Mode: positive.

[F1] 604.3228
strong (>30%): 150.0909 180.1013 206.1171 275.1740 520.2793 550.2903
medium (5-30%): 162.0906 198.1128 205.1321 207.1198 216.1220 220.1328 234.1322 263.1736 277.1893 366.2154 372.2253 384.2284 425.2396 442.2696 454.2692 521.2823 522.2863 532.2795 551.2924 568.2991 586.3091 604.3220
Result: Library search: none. Candidate ion formulas, none certain: C31H46N3O9+ (score 0.17, explains 100%). Precursor loses H2O to 586.3091, 3 H2O to 550.2903. RT = 186 s

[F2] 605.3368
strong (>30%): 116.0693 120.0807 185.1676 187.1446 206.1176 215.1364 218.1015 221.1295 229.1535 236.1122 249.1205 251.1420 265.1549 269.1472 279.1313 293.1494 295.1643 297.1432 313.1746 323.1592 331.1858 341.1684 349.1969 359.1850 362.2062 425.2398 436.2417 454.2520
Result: Likely formula C27H48N4O11 ([M+H]+, ion C27H49N4O11+). RT = 190 s.
Fragment ions: 349.1969: C15H29N2O7+; 331.1858: C15H27N2O6+; 323.1592: C16H23N2O5+; 313.1746: C15H25N2O5+; 297.1432: C14H21N2O5+; 295.1643: C15H23N2O4+; 293.1494: C15H21N2O4+; 265.1549: C14H21N2O3+; 251.1420: C18H19O+; 236.1122: C9H18NO6+; 229.1535: C11H21N2O3+; 221.1295: C12H17N2O2+; 218.1015: C9H16NO5+; 206.1176: C12H16NO2+; 187.1446: C9H19N2O2+; 120.0807: C8H10N+

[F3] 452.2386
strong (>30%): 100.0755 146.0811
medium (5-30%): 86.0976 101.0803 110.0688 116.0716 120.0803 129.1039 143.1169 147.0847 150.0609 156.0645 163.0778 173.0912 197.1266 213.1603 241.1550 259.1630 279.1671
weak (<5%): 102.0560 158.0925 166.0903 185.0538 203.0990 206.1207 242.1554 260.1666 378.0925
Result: Likely formula C22H33N3O7 ([M+H]+, ion C22H34N3O7+). Class: Carboxylic acids and derivatives. RT = 200 s.
Fragment ions: 259.1630: C12H23N2O4+; 242.1554: C16H20NO+; 241.1550: C12H21N2O3+; 213.1603: C11H21N2O2+; 173.0912: C7H13N2O3+; 158.0925: C6H12N3O2+; 156.0645: C7H10NO3+; 146.0811: C6H12NO3+; 143.1169: C7H15N2O+; 120.0803: C8H10N+; 116.0716: C5H10NO2+; 102.0560: C4H8NO2+; 100.0755: C5H10NO+; 86.0976: C5H12N+

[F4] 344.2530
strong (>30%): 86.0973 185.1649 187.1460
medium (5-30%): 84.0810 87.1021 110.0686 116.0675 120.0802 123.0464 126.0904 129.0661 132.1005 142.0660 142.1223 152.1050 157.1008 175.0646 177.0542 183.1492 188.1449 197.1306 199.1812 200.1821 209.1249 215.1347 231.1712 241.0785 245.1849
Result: Tentative composition C17H34N3O4+. RT = 186 s.
Fragment ions: 245.1849: C12H25N2O3+ loss of C5H9NO; 231.1712: C11H23N2O3+; 199.1812: C11H23N2O+; 188.1449: C13H18N+; 185.1649: C10H21N2O+; 183.1492: C10H19N2O+; 177.0542: C10H9O3+; 157.1008: C12H13+; 142.1223: C8H16NO+; 142.0660: C10H8N+; 132.1005: C6H14NO2+; 129.0661: C5H9N2O2+; 126.0904: C7H12NO+; 120.0802: C8H10N+; 86.0973: C5H12N+; 84.0810: C5H10N+
Structure candidates for C17H33N3O4 [M+H]+, most likely first: Ile-Ile-Val, CCC(C)C(N)C(=O)NC(C(=O)NC(C(=O)O)C(C)C)C(C)CC: 0.06; Leu-Val-Leu, CC(C)CC(N)C(=O)NC(C(=O)NC(CC(C)C)C(=O)O)C(C)C: 0.05; Leu-Ile-Val, CCC(C)C(NC(=O)C(N)CC(C)C)C(=O)NC(C(=O)O)C(C)C: 0.05; other: 0.84

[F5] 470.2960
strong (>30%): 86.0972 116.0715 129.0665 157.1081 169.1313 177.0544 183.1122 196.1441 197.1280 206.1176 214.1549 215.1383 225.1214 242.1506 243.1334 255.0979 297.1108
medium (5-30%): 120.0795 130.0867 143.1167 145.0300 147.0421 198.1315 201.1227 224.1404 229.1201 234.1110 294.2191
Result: Likely formula C22H39N5O6 ([M+H]+, ion C22H40N5O6+). This scan alone may not settle the call. RT = 201 s.
Fragment ions: 255.0979: C11H15N2O5+; 243.1334: C11H19N2O4+; 242.1506: C11H20N3O3+; 215.1383: C10H19N2O3+; 214.1549: C10H20N3O2+; 206.1176: C12H16NO2+; 201.1227: C9H17N2O3+; 197.1280: C10H17N2O2+; 196.1441: C10H18N3O+; 183.1122: C9H15N2O2+; 177.0544: C10H9O3+; 157.1081: C6H13N4O+; 130.0867: C6H12NO2+; 129.0665: C5H9N2O2+; 120.0795: C8H10N+; 116.0715: C5H10NO2+; 86.0972: C5H12N+

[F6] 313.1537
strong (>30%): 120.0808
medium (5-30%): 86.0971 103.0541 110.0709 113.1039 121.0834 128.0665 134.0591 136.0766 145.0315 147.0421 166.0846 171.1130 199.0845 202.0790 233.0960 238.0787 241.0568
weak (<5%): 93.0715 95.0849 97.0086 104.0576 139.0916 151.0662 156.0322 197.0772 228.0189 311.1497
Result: Tentatively Phe-Phe, NC(Cc1ccccc1)C(=O)NC(Cc1ccccc1)C(=O)O or a related isomer (C18H20N2O3, [M+H]+). RT = 193 s.
Fragment ions: 233.0960: C17H13O+ loss of CH8N2O2; 171.1130: C8H15N2O2+; 136.0766: C8H10NO+; 134.0591: C8H8NO+; 120.0808: C8H10N+; 103.0541: C8H7+; 95.0849: C7H11+; 86.0971: C5H12N+
Structure candidates for C18H20N2O3 [M+H]+, most likely first: Phe-Phe, NC(Cc1ccccc1)C(=O)NC(Cc1ccccc1)C(=O)O: 0.58; other: 0.42

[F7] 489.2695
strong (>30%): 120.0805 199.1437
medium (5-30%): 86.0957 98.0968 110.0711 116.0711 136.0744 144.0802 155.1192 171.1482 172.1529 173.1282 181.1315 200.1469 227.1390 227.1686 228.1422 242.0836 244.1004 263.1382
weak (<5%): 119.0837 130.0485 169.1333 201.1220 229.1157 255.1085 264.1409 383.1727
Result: Tentative composition C25H37N4O6+. RT = 202 s.
Fragment ions: 263.1382: C14H19N2O3+; 255.1085: C10H15N4O4+; 229.1157: C5H17N4O6+; 227.1390: C11H19N2O3+; 201.1220: C9H17N2O3+; 199.1437: C10H19N2O2+; 173.1282: C8H17N2O2+; 171.1482: C9H19N2O+; 169.1333: C9H17N2O+; 155.1192: C8H15N2O+; 144.0802: C10H10N+; 120.0805: C8H10N+; 116.0711: C5H10NO2+; 110.0711: C5H8N3+; 98.0968: C6H12N+; 86.0957: C5H12N+

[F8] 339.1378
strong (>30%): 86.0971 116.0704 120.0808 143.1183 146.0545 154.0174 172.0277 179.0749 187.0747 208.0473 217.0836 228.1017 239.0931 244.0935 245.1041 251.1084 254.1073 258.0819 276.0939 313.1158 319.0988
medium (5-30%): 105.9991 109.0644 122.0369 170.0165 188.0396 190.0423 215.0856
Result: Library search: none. Candidate ion formulas, none certain: C16H23N2O4S+ (score 0.14, explains 82%). By mass alone: 120.0808 C8H10N+, 116.0704 C5H10NO2+, 86.0971 C5H12N+. Often a marker: 120.0808 (phenylalanine immonium), 86.0971 (leucine or isoleucine immonium); isomers are possible. RT = 201 s

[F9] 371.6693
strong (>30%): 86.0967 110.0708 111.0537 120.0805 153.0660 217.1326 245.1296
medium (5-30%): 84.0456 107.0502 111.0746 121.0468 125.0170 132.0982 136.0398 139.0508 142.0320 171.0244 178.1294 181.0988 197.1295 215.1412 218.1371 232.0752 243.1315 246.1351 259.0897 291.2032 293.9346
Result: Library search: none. Formula: undetermined. By mass alone: 120.0805 C8H10N+, 107.0502 C7H7O+, 86.0967 C5H12N+, 84.0456 C4H6NO+. Often a marker: 120.0805 (phenylalanine immonium), 86.0967 (leucine or isoleucine immonium); isomers are possible. RT = 191 s

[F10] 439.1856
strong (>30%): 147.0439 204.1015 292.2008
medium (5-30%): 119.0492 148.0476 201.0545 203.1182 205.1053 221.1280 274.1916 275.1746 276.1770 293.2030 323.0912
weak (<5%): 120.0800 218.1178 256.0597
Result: Likely formula C24H26N2O6 ([M+H]+, ion C24H27N2O6+). This scan alone may not settle the call. RT = 199 s.
Fragment ions: 323.0912: C19H15O5+; 275.1746: C16H23N2O2+; 256.0597: C14H10NO4+; 221.1280: C12H17N2O2+; 218.1178: C13H16NO2+; 204.1015: C12H14NO2+; 203.1182: C12H15N2O+; 201.0545: C12H9O3+; 147.0439: C9H7O2+; 119.0492: C8H7O+

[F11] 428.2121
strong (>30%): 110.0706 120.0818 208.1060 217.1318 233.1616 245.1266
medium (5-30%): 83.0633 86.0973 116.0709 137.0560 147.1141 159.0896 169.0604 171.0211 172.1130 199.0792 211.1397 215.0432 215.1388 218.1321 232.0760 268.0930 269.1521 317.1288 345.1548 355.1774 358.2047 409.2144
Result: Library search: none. Formula: undetermined. By mass alone: 172.1130 C12H14N+, 120.0818 C8H10N+, 116.0709 C5H10NO2+, 86.0973 C5H12N+. Often a marker: 120.0818 (phenylalanine immonium), 86.0973 (leucine or isoleucine immonium); isomers are possible. RT = 204 s

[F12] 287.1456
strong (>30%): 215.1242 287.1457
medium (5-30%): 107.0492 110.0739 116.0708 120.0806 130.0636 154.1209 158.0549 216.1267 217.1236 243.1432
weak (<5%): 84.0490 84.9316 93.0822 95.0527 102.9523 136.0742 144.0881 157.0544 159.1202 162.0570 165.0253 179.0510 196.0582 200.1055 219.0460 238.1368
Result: Tentative composition C12H24NaO6+. This scan alone may not settle the call. RT = 199 s.
Fragment ions: 287.1457: C12H24NaO6+ (precursor); 215.1242: C9H20NaO4+ loss of C3H4O2; 107.0492: C7H7O+

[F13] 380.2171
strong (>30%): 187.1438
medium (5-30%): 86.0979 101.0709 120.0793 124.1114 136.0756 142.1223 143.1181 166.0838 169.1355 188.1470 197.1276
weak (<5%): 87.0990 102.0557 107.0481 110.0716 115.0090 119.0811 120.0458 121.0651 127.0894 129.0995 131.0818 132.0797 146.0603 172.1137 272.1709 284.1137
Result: Tentatively Thr-Ile-Phe, CCC(C)C(NC(=O)C(N)C(C)O)C(=O)NC(Cc1ccccc1)C(=O)O or a related isomer (C19H29N3O5, [M+H]+). Class: Polypeptides. RT = 192 s.
Fragment ions: 197.1276: C10H17N2O2+; 187.1438: C9H19N2O2+; 143.1181: C7H15N2O+; 142.1223: C8H16NO+; 136.0756: C8H10NO+; 132.0797: C9H10N+; 124.1114: C8H14N+; 119.0811: C4H11N2O2+; 110.0716: C5H8N3+; 101.0709: C4H9N2O+
Structure candidates for C19H29N3O5 [M+H]+, most likely first: Thr-Ile-Phe, CCC(C)C(NC(=O)C(N)C(C)O)C(=O)NC(Cc1ccccc1)C(=O)O: 0.08; Ile-Thr-Phe, CCC(C)C(N)C(=O)NC(C(=O)NC(Cc1ccccc1)C(=O)O)C(C)O: 0.05; Leu-Thr-Phe, CC(C)CC(N)C(=O)NC(C(=O)NC(Cc1ccccc1)C(=O)O)C(C)O: 0.04; Thr-Leu-Phe, CC(C)CC(NC(=O)C(N)C(C)O)C(=O)NC(Cc1ccccc1)C(=O)O: 0.04; other: 0.79

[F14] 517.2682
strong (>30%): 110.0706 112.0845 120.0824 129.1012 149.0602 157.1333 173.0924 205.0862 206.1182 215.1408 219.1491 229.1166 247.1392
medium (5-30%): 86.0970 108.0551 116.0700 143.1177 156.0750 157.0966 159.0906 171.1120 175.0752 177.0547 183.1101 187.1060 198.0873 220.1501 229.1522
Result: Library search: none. Formula: undetermined. By mass alone: 116.0700 C5H10NO2+, 86.0970 C5H12N+. Often a marker: 86.0970 (leucine or isoleucine immonium); isomers are possible. RT = 195 s

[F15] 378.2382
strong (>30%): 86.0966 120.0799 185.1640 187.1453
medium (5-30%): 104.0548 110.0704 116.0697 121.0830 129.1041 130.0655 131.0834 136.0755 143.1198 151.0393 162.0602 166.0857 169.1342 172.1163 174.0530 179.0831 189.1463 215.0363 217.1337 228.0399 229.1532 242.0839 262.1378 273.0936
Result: Tentative composition C20H32N3O4+. RT = 204 s.
Fragment ions: 229.1532: C11H21N2O3+; 217.1337: C13H17N2O+; 187.1453: C9H19N2O2+; 185.1640: C10H21N2O+; 169.1342: C9H17N2O+; 166.0857: C9H12NO2+; 151.0393: C8H7O3+; 136.0755: C8H10NO+; 130.0655: C9H8N+; 120.0799: C8H10N+; 116.0697: C5H10NO2+; 110.0704: C5H8N3+; 86.0966: C5H12N+

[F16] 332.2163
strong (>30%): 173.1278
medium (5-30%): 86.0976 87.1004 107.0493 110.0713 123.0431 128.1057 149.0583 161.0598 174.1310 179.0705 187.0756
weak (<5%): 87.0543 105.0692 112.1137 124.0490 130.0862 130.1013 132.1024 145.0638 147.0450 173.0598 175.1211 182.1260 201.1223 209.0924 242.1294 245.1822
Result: Tentative composition C15H30N3O5+. This scan alone may not settle the call. RT = 179 s.
Fragment ions: 179.0705: C10H11O3+; 173.1278: C8H17N2O2+; 173.0598: C11H9O2+; 161.0598: C10H9O2+; 145.0638: C10H9O+; 130.0862: C6H12NO2+; 128.1057: C7H14NO+; 123.0431: C7H7O2+; 110.0713: C5H8N3+; 107.0493: C7H7O+; 87.0543: C3H7N2O+; 86.0976: C5H12N+
Structure candidates for C15H29N3O5 [M+H]+, most likely first: Ser-Leu-Leu, CC(C)CC(NC(=O)C(CC(C)C)NC(=O)C(N)CO)C(=O)O: 0.11; Ser-Ile-Ile, CCC(C)C(NC(=O)C(NC(=O)C(N)CO)C(C)CC)C(=O)O: 0.09; Ser-Ile-Leu, CCC(C)C(NC(=O)C(N)CO)C(=O)NC(CC(C)C)C(=O)O: 0.05; Thr-Val-Ile, CCC(C)C(NC(=O)C(NC(=O)C(N)C(C)O)C(C)C)C(=O)O: 0.05; Ser-Leu-Ile, CCC(C)C(NC(=O)C(CC(C)C)NC(=O)C(N)CO)C(=O)O: 0.04; other: 0.66

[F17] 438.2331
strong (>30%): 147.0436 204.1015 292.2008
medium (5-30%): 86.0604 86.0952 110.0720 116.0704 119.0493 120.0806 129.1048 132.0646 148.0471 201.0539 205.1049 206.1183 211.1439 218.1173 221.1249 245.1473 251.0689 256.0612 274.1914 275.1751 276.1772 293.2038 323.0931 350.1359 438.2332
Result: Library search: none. Formula: undetermined. By mass alone: 132.0646 C5H10NO3+, 120.0806 C8H10N+, 116.0704 C5H10NO2+, 86.0952 C5H12N+, 86.0604 C4H8NO+. RT = 196 s

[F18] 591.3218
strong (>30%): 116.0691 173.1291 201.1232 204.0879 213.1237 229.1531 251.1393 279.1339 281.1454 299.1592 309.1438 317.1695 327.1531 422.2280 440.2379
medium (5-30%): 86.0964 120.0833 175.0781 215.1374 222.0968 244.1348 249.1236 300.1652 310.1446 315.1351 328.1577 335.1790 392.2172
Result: Likely formula C26H46N4O11 ([M+H]+, ion C26H47N4O11+). RT = 197 s.
Fragment ions: 440.2379: C21H34N3O7+; 335.1790: C14H27N2O7+; 317.1695: C14H25N2O6+; 315.1351: C17H19N2O4+; 309.1438: C15H21N2O5+; 299.1592: C14H23N2O5+; 281.1454: C9H21N4O6+; 279.1339: C14H19N2O4+; 251.1393: C13H19N2O3+; 249.1236: C13H17N2O3+; 244.1348: C15H18NO2+; 229.1531: C11H21N2O3+; 222.0968: C8H16NO6+; 215.1374: C10H19N2O3+; 213.1237: C10H17N2O3+; 204.0879: C8H14NO5+; 201.1232: C9H17N2O3+; 173.1291: C8H17N2O2+; 86.0964: C5H12N+

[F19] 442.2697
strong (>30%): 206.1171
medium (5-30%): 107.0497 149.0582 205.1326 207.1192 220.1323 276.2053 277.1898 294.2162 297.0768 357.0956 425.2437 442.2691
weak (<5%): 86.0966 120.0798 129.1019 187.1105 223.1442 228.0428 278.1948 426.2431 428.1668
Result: Tentative composition C25H36N3O4+. RT = 188 s.
Fragment ions: 442.2691: C25H36N3O4+ (precursor); 425.2437: C25H33N2O4+ loss of NH3; 294.2162: C16H28N3O2+; 277.1898: C16H25N2O2+; 276.2053: C16H26N3O+; 220.1323: C13H18NO2+; 206.1171: C12H16NO2+; 205.1326: C12H17N2O+; 107.0497: C7H7O+
Structure candidates for C25H35N3O4 [M+H]+, most likely first: NCCCCN(CCCNC(=O)CCc1ccc(O)cc1)C(=O)CCc1ccc(O)cc1 (in silico): 0.12; O=C(CCc1ccc(O)cc1)NCCCCNCCCNC(=O)CCc1ccc(O)cc1 (in silico): 0.03; other: 0.85

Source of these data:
Source: Mus musculus
Mass spectrometer: maXis
Time: day of treatment: d5
Material: feces
Treatment stage: Treatment
Method: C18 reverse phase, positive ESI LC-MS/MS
Treatment: 2FL in drinking water
Keywords: Metabolomics
